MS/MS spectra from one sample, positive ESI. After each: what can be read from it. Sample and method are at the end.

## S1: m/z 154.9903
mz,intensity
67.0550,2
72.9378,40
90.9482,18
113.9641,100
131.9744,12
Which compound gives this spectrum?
Likely inorganic or metal-containing ion. RT 961 s.

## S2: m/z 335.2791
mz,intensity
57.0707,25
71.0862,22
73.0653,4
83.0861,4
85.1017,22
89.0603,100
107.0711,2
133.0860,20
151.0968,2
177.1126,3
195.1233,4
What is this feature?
Tentatively 2-[2-[2-(2-decoxyethoxy)ethoxy]ethoxy]ethanol, CCCCCCCCCCOCCOCCOCCOCCO or a related isomer (C18H38O5, [M+H]+). RT 962 s.
Candidates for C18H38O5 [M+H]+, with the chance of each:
2-[2-[2-(2-decoxyethoxy)ethoxy]ethoxy]ethanol, CCCCCCCCCCOCCOCCOCCOCCO (0.48)
other (0.52)
Peak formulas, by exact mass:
85.1017 = C6H13+
71.0862 = C5H11+
57.0707 = C4H9+

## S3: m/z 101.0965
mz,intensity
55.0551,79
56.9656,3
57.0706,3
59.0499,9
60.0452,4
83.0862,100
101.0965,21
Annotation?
C6H13O+; most likely C6H12O as [M+H]+. No structure assigned. RT 962 s.
Candidates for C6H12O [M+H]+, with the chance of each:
Ethyl isopropyl ketone, CCC(=O)C(C)C (0.12)
Methyl isobutyl ketone, CC(=O)CC(C)C (0.03)
other (0.85)
Peak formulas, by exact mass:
101.0965 = precursor
83.0862 = C6H11+ (H2O lost)
59.0499 = C3H7O+ (C3H6 lost)
55.0551 = C4H7+ (C2H6O lost)

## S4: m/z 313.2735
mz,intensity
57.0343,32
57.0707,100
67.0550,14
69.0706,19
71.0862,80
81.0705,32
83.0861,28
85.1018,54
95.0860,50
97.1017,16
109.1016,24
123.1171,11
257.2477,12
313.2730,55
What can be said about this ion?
Small ions: 123.1171 C9H15+, 109.1016 C8H13+, 97.1017 C7H13+, 95.0860 C7H11+, 85.1018 C6H13+, 83.0861 C6H11+, 81.0705 C6H9+, 71.0862 C5H11+, 69.0706 C5H9+, 67.0550 C5H7+. RT 963 s.

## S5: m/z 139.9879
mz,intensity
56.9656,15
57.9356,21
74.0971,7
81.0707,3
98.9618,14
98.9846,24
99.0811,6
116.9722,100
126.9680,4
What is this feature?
Likely inorganic or metal-containing ion. RT 964 s.

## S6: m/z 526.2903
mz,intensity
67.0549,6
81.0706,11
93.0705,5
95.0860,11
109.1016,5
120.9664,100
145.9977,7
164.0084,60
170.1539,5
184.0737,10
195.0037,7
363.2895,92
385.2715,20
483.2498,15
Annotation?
Ion formula C25H46NNaO7P+; adduct and structure open. RT 964 s.
Peak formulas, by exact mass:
483.2498 = C23H41NaO7P+ (C2H5N lost)
363.2895 = C21H40NaO3+
195.0037 = C3H9NaO6P+
170.1539 = C10H20NO+
164.0084 = C2H8NNaO4P+
145.9977 = C2H6NNaO3P+
109.1016 = C8H13+
95.0860 = C7H11+
93.0705 = C7H9+
81.0706 = C6H9+
67.0549 = C5H7+

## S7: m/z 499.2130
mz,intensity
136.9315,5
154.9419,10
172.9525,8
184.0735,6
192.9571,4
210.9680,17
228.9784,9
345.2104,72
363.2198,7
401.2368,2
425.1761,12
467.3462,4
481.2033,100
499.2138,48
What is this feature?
Candidate ion formulas, none certain: C26H36NaO6S+ (score 0.11, explains 76%). RT 965 s.

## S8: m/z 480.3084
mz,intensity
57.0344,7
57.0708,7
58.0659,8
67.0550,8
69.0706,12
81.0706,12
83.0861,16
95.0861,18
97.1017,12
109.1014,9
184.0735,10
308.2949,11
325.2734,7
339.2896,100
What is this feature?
Ion formula C23H47NO7P+; adduct and structure open. RT 968 s.

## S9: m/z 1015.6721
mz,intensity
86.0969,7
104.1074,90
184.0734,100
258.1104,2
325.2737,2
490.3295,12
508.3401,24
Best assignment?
Small ions: 104.1074 C5H14NO+, 86.0969 C5H12N+. RT 973 s.

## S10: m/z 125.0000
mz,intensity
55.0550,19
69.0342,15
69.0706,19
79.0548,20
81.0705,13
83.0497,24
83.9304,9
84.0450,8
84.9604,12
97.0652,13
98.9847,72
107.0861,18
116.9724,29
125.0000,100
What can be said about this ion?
Unassigned. RT 974 s.

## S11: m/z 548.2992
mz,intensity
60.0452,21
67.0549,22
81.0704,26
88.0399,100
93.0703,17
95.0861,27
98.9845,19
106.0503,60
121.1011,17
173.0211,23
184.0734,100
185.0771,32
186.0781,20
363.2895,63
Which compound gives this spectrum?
Tentatively the lipid LPS 20:3 (C26H46NO9P, [M+H]+). RT 974 s.
Peak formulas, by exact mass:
184.0734 = C5H15NO4P+
173.0211 = C3H10O6P+
121.1011 = C9H13+
106.0503 = C3H8NO3+
98.9845 = H4O4P+
95.0861 = C7H11+
93.0703 = C7H9+
88.0399 = C3H6NO2+
81.0704 = C6H9+
67.0549 = C5H7+
60.0452 = C2H6NO+

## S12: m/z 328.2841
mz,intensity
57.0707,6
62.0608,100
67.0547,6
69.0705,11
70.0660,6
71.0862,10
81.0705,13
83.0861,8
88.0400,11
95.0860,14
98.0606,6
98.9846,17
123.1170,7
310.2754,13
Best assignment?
Tentatively the lipid NAE 17:1;O (C19H37NO3, [M+H]+). RT 975 s.
Peak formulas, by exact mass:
310.2754 = C19H36NO2+ (H2O lost)
123.1170 = C9H15+
98.0606 = C5H8NO+
95.0860 = C7H11+
88.0400 = C3H6NO2+
83.0861 = C6H11+
81.0705 = C6H9+
71.0862 = C5H11+
70.0660 = C4H8N+
69.0705 = C5H9+
67.0547 = C5H7+
62.0608 = C2H8NO+
57.0707 = C4H9+

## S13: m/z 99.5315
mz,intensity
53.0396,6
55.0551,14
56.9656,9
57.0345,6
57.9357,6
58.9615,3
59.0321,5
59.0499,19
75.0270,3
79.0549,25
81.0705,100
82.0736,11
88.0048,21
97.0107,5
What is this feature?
No confident match or formula. RT 975 s.

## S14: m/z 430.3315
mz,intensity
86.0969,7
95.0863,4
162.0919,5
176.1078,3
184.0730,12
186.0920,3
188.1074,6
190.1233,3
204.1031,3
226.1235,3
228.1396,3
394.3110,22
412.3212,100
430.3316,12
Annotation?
C27H44NO3+; most likely C27H43NO3 as [M+H]+. No structure assigned. RT 976 s.

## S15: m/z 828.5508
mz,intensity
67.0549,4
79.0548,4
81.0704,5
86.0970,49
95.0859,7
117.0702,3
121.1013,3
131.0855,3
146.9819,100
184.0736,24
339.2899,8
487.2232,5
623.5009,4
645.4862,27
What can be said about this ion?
C46H80NNaO8P+; most likely C46H80NO8P as [M+Na]+. No structure assigned. RT 977 s.
Peak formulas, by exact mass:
487.2232 = C25H37NaO6P+
339.2899 = C21H39O3+
146.9819 = C2H5NaO4P+
95.0859 = C7H11+
86.0970 = C5H12N+
81.0704 = C6H9+
79.0548 = C6H7+
67.0549 = C5H7+

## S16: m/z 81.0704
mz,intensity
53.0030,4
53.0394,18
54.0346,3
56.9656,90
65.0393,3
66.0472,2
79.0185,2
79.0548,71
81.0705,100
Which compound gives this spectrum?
Neutral losses: C2H4 to 53.0394. Small ions: 79.0548 C6H7+. RT 977 s.

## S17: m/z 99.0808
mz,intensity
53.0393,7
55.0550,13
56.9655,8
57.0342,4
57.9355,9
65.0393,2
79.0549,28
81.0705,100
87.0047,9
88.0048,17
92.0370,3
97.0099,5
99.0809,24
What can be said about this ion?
C6H11O+; most likely C6H10O as [M+H]+. No structure assigned. RT 978 s.
Candidates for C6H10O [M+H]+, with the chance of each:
Cyclohexanone, O=C1CCCCC1 (0.10)
other (0.90)
Peak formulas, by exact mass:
99.0809 = precursor
81.0705 = C6H9+ (H2O lost)
57.0342 = C3H5O+ (C3H6 lost)
55.0550 = C4H7+ (C2H4O lost)
53.0393 = C4H5+ (C2H6O lost)

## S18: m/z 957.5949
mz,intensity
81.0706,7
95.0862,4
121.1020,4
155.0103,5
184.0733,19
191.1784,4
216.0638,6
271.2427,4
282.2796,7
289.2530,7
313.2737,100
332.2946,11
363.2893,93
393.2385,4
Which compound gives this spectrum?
Ion formula probably C44H92N2NaO14P2+. Another ion of the same compound would help confirm this. RT 983 s.
Peak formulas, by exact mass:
363.2893 = C21H40NaO3+
332.2946 = C20H39NNaO+
289.2530 = C20H33O+
282.2796 = C18H36NO+
271.2427 = C20H31+
95.0862 = C7H11+
81.0706 = C6H9+

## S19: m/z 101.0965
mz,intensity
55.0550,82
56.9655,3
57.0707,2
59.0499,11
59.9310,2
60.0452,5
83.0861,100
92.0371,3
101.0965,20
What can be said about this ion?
C6H13O+; most likely C6H12O as [M+H]+. No structure assigned. RT 984 s.
Candidates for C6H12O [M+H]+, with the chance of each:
Ethyl isopropyl ketone, CCC(=O)C(C)C (0.12)
Methyl isobutyl ketone, CC(=O)CC(C)C (0.03)
other (0.85)
Peak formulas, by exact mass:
101.0965 = precursor
83.0861 = C6H11+ (H2O lost)
59.0499 = C3H7O+ (C3H6 lost)
55.0550 = C4H7+ (C2H6O lost)

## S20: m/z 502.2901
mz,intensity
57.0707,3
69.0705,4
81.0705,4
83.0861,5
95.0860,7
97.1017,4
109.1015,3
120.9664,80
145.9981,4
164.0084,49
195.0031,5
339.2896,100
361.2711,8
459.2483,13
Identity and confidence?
C23H46NNaO7P+; most likely C23H46NO7P as [M+Na]+. No structure assigned. Likely class: Glycerophospholipids. RT 986 s.
Peak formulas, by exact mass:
339.2896 = C19H40NaO3+
195.0031 = C3H9NaO6P+
164.0084 = C2H8NNaO4P+
145.9981 = C2H6NNaO3P+
97.1017 = C7H13+
95.0860 = C7H11+
83.0861 = C6H11+
81.0705 = C6H9+
69.0705 = C5H9+

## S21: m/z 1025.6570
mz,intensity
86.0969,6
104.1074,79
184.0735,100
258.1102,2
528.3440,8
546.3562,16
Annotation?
Small ions: 104.1074 C5H14NO+, 86.0969 C5H12N+. RT 987 s.

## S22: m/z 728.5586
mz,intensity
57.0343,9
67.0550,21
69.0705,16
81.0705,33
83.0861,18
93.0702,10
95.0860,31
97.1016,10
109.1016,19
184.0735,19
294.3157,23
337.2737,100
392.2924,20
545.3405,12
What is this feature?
Ion formula C41H79NO7P+; adduct and structure open. RT 990 s.
Peak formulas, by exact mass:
392.2924 = C24H40O4+•
184.0735 = C5H15NO4P+
109.1016 = C8H13+
97.1016 = C7H13+
95.0860 = C7H11+
93.0702 = C7H9+
83.0861 = C6H11+
81.0705 = C6H9+
69.0705 = C5H9+
67.0550 = C5H7+
57.0343 = C3H5O+

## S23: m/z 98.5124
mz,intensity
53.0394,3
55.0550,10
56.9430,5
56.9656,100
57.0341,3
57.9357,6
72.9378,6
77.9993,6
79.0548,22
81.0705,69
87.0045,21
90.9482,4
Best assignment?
Unassigned. RT 991 s.

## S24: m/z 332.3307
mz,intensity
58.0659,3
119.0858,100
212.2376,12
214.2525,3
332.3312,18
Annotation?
[M]+ of C23H42N; probably dodecyl-[(4-ethylphenyl)methyl]-dimethylazanium, CCCCCCCCCCCC[N+](C)(C)Cc1ccc(CC)cc1 or a near isomer. RT 992 s.
Candidates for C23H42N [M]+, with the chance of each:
dodecyl-[(4-ethylphenyl)methyl]-dimethylazanium, CCCCCCCCCCCC[N+](C)(C)Cc1ccc(CC)cc1 (0.72)
other (0.28)
Peak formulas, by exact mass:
332.3312 = precursor
212.2376 = C14H30N+
119.0858 = C9H11+

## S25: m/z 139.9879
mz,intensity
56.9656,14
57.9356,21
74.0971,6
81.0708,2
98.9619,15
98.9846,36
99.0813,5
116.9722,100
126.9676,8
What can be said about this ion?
Likely inorganic or metal-containing ion. RT 994 s.

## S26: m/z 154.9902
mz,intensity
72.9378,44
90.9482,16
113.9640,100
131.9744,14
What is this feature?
Likely inorganic or metal-containing ion. RT 994 s.

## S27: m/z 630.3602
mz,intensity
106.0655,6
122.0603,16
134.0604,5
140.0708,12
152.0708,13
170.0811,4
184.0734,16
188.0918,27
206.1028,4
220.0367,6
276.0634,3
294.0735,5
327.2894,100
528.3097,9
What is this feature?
Small ions: 152.0708 C8H10NO2+, 140.0708 C7H10NO2+, 122.0603 C7H8NO+, 106.0655 C7H8N+. RT 995 s.

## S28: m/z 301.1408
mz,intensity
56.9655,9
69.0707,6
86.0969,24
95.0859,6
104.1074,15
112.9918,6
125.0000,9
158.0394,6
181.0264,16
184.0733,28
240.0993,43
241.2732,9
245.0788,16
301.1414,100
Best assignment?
Neutral losses: C4H8 to 245.0788. Small ions: 104.1074 C5H14NO+, 95.0859 C7H11+, 86.0969 C5H12N+, 69.0707 C5H9+. RT 995 s.

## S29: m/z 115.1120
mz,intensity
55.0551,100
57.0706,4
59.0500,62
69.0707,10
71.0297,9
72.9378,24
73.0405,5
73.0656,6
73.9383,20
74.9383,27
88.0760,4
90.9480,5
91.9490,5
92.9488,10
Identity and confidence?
C7H15O+; most likely C7H14O as [M+H]+. No structure assigned. RT 996 s.
Candidates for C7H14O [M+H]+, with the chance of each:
5-Methyl-2-hexanone, CC(=O)CCC(C)C (0.20)
Heptanal, CCCCCCC=O (0.09)
4-methyl-2-hexanone, CCC(C)CC(C)=O (0.06)
3-Heptanone, CCCCC(=O)CC (0.05)
5-Methylhexan-3-one, CCC(=O)CC(C)C (0.03)
other (0.57)
Peak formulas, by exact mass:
73.0656 = C4H9O+ (C3H6 lost)
69.0707 = C5H9+ (C2H6O lost)
59.0500 = C3H7O+ (C4H8 lost)
57.0706 = C4H9+ (C3H6O lost)
55.0551 = C4H7+ (C3H8O lost)

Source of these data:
Sample origin: Caenorhabditis elegans
MS platform: Q Exactive HF
Method: MS2 acquisition: top5
Material: worm body (endo-metabolome)
Genotype: glo-1 null mutant
Data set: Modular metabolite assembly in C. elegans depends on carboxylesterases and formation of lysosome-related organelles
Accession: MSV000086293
